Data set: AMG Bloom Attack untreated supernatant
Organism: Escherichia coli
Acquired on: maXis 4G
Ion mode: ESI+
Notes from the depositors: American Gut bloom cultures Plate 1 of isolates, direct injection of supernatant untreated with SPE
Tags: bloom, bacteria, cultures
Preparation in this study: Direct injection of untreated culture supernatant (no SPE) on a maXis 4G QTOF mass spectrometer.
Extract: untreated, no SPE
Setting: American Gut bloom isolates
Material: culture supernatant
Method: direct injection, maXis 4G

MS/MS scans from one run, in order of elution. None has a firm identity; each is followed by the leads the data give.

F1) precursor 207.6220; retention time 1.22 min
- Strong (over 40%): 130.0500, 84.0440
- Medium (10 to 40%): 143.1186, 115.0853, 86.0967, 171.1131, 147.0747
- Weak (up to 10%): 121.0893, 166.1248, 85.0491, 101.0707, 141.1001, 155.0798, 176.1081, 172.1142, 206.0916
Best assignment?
No formula scored well. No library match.

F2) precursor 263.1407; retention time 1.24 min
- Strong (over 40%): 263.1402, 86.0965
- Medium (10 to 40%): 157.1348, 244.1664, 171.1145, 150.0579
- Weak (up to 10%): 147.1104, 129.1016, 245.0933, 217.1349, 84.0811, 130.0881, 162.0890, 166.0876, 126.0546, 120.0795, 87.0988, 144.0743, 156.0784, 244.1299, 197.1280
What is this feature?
By mass alone: 86.0965 C5H12N+, 84.0811 C5H10N+. Commonly read as 86.0965 (leucine or isoleucine immonium), though other structures fit. No formula scored well. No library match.

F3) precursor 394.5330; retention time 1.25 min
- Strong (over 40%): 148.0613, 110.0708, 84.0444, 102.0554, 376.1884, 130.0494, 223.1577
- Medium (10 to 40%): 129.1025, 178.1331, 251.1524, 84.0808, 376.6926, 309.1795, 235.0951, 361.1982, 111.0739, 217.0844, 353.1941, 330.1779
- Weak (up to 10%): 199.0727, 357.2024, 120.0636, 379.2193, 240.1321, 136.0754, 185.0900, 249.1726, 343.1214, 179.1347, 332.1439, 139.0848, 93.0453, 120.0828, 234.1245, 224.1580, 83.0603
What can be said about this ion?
By mass alone: 136.0754 C8H10NO+, 129.1025 C6H13N2O+, 110.0708 C5H8N3+, 102.0554 C4H8NO2+, 84.0808 C5H10N+, 84.0444 C4H6NO+, 83.0603 C4H7N2+. Commonly read as 110.0708 (histidine immonium), 84.0808 (lysine or pipecolate immonium), 84.0444 (glutamate or glutamine fragment), though other structures fit. No formula scored well. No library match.

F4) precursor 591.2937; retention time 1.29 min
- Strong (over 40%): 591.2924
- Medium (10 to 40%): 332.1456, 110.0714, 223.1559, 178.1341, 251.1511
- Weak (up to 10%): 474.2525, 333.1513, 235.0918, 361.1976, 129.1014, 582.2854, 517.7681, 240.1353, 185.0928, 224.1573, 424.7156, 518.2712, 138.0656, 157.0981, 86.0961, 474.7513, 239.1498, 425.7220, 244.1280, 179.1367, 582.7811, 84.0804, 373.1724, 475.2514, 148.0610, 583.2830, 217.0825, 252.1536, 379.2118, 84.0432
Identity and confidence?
By mass alone: 110.0714 C5H8N3+, 86.0961 C5H12N+, 84.0804 C5H10N+. Commonly read as 110.0714 (histidine immonium), though other structures fit. No formula scored well. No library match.

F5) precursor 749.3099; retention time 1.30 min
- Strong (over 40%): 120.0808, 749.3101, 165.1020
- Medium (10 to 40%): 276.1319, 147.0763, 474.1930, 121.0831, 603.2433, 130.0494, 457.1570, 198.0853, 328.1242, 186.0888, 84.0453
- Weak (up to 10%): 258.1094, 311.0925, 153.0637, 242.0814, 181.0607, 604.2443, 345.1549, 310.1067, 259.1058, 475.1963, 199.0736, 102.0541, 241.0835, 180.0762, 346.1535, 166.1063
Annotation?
Likely formula C32H44N8O13 ([M+H]+, ion C32H45N8O13+). Confidence 0.86.
Possible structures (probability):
  C=C(NC(=O)C(CCC(N)=O)NC(=O)C(N)Cc1ccccc1)C(=O)NC(CCC(=O)O)C(=O)NC(CCC(=O)O)C(=O)NC(CCC(N)=O)C(=O)O as [M+H]+ (in silico) (16%)
  NC(=O)CCC(NC(=O)C(CCC(=O)O)NC(=O)C(CCC(=O)O)NC(=O)C(CO)NC(=O)C(CCC(N)=O)NC(=O)C(N)Cc1ccccc1)C(=O)O as [M+H-H2O]+ (10%)
  none of these (74%)
Fragment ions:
  84.0453 = C4H6NO+
  102.0541 = C4H8NO2+
  120.0808 = C8H10N+
  130.0494 = C5H8NO3+
  147.0763 = C5H11N2O3+
  165.1020 = C9H13N2O+
  180.0762 = C8H10N3O2+
  181.0607 = C8H9N2O3+
  199.0736 = C9H7N6+
  241.0835 = C11H9N6O+
  242.0814 = C14H12NO3+
  259.1058 = C10H11N8O+
  310.1067 = C18H16NO4+
  328.1242 = C11H22NO10+
  474.1930 = C16H32N3O13+
  749.3101 = precursor

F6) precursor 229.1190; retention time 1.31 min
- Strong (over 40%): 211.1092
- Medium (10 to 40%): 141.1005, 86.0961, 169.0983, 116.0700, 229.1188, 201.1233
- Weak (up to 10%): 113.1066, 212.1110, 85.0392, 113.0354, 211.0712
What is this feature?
Composition C10H17N2O4+; not identified further. This scan alone may not settle the call.

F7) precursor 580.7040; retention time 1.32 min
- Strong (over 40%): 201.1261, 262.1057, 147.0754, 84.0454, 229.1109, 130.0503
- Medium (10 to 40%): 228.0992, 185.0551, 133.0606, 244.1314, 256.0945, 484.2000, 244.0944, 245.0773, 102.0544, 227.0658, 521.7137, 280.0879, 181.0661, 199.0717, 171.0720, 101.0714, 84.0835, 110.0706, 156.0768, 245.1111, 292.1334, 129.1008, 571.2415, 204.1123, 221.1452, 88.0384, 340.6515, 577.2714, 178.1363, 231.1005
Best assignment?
By mass alone: 156.0768 C6H10N3O2+, 130.0503 C5H8NO3+, 101.0714 C4H9N2O+. No formula scored well. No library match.

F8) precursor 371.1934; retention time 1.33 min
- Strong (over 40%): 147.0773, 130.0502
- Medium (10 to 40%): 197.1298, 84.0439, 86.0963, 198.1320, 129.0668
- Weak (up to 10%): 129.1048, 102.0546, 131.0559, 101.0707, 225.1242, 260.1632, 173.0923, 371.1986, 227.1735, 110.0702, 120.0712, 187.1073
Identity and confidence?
Likely formula C16H26N4O6 ([M+H]+, ion C16H27N4O6+). Confidence 0.77.
Possible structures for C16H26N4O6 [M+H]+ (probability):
  CC(C)CC(NC(=O)C1CCC(=O)N1)C(=O)NC(CCC(N)=O)C(=O)O (in silico) (7%)
  CCC(C)C(NC(=O)C1CCC(=O)N1)C(=O)NC(CCC(N)=O)C(=O)O (in silico) (5%)
  none of these (88%)
Fragment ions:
  84.0439 = C4H6NO+
  86.0963 = C5H12N+
  101.0707 = C4H9N2O+
  102.0546 = C4H8NO2+
  129.0668 = C5H9N2O2+
  130.0502 = C5H8NO3+
  147.0773 = C5H11N2O3+
  173.0923 = C7H13N2O3+ loss of C9H14N2O3
  187.1073 = C8H15N2O3+ loss of C8H12N2O3
  225.1242 = C11H17N2O3+ loss of C5H10N2O3

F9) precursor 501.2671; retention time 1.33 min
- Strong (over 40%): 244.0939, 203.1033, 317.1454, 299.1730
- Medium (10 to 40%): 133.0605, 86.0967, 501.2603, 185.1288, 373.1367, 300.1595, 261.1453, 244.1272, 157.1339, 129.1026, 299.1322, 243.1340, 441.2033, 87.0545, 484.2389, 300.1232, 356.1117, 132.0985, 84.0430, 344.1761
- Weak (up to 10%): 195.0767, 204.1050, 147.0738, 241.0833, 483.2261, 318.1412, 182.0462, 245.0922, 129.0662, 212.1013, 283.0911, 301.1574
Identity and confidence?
Tentative composition C21H37N6O8+. Confidence 0.51.
Fragment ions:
  86.0967 = C5H12N+
  87.0545 = C3H7N2O+
  129.0662 = C5H9N2O2+
  129.1026 = C6H13N2O+
  133.0605 = C4H9N2O3+
  157.1339 = C8H17N2O+
  185.1288 = C9H17N2O2+
  195.0767 = C9H11N2O3+
  241.0833 = C11H9N6O+
  243.1340 = C11H19N2O4+
  244.0939 = C11H16O6+•
  244.1272 = C8H16N6O3+•
  245.0922 = C13H13N2O3+
  299.1730 = C15H25NO5+•
  300.1595 = C18H22NO3+
  317.1454 = C12H21N4O6+ loss of C9H16N2O2
  318.1412 = C11H20N5O6+ loss of C10H17NO2
  484.2389 = C21H34N5O8+ loss of NH3

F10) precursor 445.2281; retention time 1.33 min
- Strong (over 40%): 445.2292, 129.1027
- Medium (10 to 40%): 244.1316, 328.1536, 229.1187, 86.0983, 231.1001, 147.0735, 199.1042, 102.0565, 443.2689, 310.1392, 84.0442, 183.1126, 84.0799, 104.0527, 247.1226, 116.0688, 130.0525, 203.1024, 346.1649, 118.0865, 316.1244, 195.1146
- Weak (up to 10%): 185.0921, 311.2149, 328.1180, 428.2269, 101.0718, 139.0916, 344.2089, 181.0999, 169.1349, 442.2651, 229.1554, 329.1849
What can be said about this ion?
By mass alone: 129.1027 C6H13N2O+, 118.0865 C5H12NO2+, 84.0442 C4H6NO+. Commonly read as 84.0442 (glutamate or glutamine fragment), though other structures fit. No formula scored well. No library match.

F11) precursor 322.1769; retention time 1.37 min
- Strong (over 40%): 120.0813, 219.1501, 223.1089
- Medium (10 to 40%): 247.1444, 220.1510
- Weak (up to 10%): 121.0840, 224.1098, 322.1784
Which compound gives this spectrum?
Likely Val-Phe-Gly, CC(C)C(N)C(=O)NC(Cc1ccccc1)C(=O)NCC(=O)O or a close isomer (C16H23N3O4, [M+H]+). Confidence 0.78.
Possible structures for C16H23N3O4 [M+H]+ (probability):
  Val-Phe-Gly, CC(C)C(N)C(=O)NC(Cc1ccccc1)C(=O)NCC(=O)O (78%)
  none of these (22%)
Fragment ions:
  120.0813 = C8H10N+
  219.1501 = C13H19N2O+ loss of C3H5NO3
  247.1444 = C14H19N2O2+ loss of C2H5NO2
  322.1784 = precursor

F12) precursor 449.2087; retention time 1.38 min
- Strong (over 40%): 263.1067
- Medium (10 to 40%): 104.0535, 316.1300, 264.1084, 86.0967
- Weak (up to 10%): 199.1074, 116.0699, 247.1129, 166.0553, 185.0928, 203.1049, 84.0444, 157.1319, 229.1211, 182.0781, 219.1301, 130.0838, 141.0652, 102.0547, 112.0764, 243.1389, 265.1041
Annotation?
Tentative composition C18H33N4O7S+. This scan alone may not settle the call. Confidence 0.68.
Possible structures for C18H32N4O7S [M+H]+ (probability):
  CSCCC(NC(=O)C(NC(=O)C(N)C(C)O)C(C)O)C(=O)N1CCCC1C(=O)O (24%)
  none of these (76%)
Fragment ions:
  84.0444 = C4H6NO+
  86.0967 = C5H12N+
  102.0547 = C4H8NO2+
  104.0535 = C4H10NS+
  112.0764 = C6H10NO+
  116.0699 = C5H10NO2+
  141.0652 = C6H9N2O2+
  182.0781 = C4H12N3O5+
  185.0928 = C8H13N2O3+
  199.1074 = C9H15N2O3+
  243.1389 = C16H19O2+
  263.1067 = C10H19N2O4S+ loss of C8H14N2O3
  265.1041 = C9H17N2O7+ loss of C9H16N2S

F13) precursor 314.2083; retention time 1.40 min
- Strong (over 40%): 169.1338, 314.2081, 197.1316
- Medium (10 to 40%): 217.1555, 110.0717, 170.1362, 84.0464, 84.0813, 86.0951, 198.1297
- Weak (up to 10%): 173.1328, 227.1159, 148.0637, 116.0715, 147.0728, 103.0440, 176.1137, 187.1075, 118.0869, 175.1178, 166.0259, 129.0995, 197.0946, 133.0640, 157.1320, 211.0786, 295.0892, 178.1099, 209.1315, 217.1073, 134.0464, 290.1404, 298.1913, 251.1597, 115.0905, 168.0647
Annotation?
Likely formula C15H27N3O4 ([M+H]+, ion C15H28N3O4+). Confidence 0.81.
Fragment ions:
  84.0813 = C5H10N+
  110.0717 = C5H8N3+
  116.0715 = C5H10NO2+ loss of C10H18N2O2
  118.0869 = C5H12NO2+ loss of C10H16N2O2
  133.0640 = C9H9O+ loss of C6H19N3O3
  168.0647 = C8H10NO3+ loss of C7H18N2O
  169.1338 = C9H17N2O+ loss of C6H11NO3
  173.1328 = C13H17+ loss of C2H11N3O4
  187.1075 = C8H15N2O3+ loss of C7H13NO
  217.1555 = C10H21N2O3+ loss of C5H7NO
  314.2081 = precursor

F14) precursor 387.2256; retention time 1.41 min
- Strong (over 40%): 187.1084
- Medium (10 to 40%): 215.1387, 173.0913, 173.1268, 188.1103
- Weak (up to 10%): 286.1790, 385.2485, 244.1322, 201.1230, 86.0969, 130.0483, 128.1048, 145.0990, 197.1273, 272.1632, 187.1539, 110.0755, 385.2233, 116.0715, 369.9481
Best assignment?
Likely formula C17H30N4O6 ([M+H]+, ion C17H31N4O6+). This scan alone may not settle the call. Confidence 0.91.
Fragment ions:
  86.0969 = C5H12N+
  116.0715 = C5H10NO2+
  173.0913 = C7H13N2O3+
  187.1084 = C8H15N2O3+
  201.1230 = C9H17N2O3+ loss of C8H14N2O3
  215.1387 = C10H19N2O3+ loss of C7H12N2O3

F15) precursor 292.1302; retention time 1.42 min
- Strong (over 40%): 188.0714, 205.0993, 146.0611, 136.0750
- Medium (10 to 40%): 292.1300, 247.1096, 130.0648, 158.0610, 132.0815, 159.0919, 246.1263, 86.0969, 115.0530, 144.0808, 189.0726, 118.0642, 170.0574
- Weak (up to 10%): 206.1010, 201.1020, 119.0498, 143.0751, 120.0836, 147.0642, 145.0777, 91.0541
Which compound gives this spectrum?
Likely NC(CO)C(=O)NC(Cc1c[nH]c2ccccc12)C(=O)O or a close isomer (C14H17N3O4, [M+H]+). Confidence 0.73.
Possible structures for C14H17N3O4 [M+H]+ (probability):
  NC(CO)C(=O)NC(Cc1c[nH]c2ccccc12)C(=O)O (73%)
  NC(COC(=O)C(N)Cc1c[nH]c2ccccc12)C(=O)O (4%)
  none of these (23%)
Fragment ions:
  86.0969 = C5H12N+
  91.0541 = C7H7+
  118.0642 = C8H8N+ loss of C6H10N2O4
  119.0498 = C8H7O+ loss of C6H11N3O3
  130.0648 = C9H8N+ loss of C5H10N2O4
  132.0815 = C9H10N+ loss of C5H8N2O4
  136.0750 = C8H10NO+ loss of C6H8N2O3
  144.0808 = C10H10N+ loss of C4H8N2O4
  158.0610 = C10H8NO+ loss of C4H10N2O3
  159.0919 = C10H11N2+ loss of C4H7NO4
  170.0574 = C8H10O4+•
  188.0714 = C11H10NO2+ loss of C3H8N2O2
  201.1020 = C12H13N2O+ loss of C2H5NO3
  292.1300 = precursor
